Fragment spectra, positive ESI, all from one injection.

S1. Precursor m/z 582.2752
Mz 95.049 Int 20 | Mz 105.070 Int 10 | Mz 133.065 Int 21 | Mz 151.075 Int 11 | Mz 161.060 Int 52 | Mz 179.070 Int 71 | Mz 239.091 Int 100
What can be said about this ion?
Assigned ions: 239.091 C12H15O5+, 151.075 C9H11O2+, 133.065 C9H9O+, 105.070 C8H9+, 95.049 C6H7O+. C25H44NO14+; most likely C25H40O14 as [M+NH4]+. No structure assigned. Class: Prenol lipids. (p = 0.75). Retention time: 314 s.

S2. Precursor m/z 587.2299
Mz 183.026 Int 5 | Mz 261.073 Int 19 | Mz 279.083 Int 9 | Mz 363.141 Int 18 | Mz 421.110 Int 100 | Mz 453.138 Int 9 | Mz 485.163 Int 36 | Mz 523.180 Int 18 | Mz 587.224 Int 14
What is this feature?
Fragment formulas: 485.163 C20H30NaO12+, 261.073 C12H14NaO5+. C25H40NaO14+; most likely C25H40O14 as [M+Na]+. No structure assigned. Retention time: 313 s.

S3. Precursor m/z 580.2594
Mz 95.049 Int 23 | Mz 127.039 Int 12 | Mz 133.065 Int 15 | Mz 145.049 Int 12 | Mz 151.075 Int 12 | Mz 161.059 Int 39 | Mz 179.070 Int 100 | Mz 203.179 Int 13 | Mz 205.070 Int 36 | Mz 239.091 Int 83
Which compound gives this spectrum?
C25H42NO14+; most likely C25H38O14 as [M+NH4]+. No structure assigned. Class: Prenol lipids. (p = 1.00). Retention time: 314 s.
Possible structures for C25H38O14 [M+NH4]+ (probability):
- CC(=O)OC1C(OCC2=COC(OC(=O)CC(C)C)C3C2CC(OC(C)=O)C3(O)CO)OC(CO)C(O)C1O 0.09
- CC(=O)OCC1(O)C(O)CC2C(COC3OC(CO)C(O)C(O)C3OC(C)=O)=COC(OC(=O)CC(C)C)C21 0.06
- CC(=O)OC1C(O)C(CO)OC(OCC2=COC(OC(=O)CC(C)C)C3C2CC(OC(C)=O)C3(O)CO)C1O (in silico) 0.04
- none of these 0.81

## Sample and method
Sample origin: Viburnum dentatum
Instrument: Orbitrap Fusion
Material: leaf
Setting: botanical garden, adult live plants
Dataset: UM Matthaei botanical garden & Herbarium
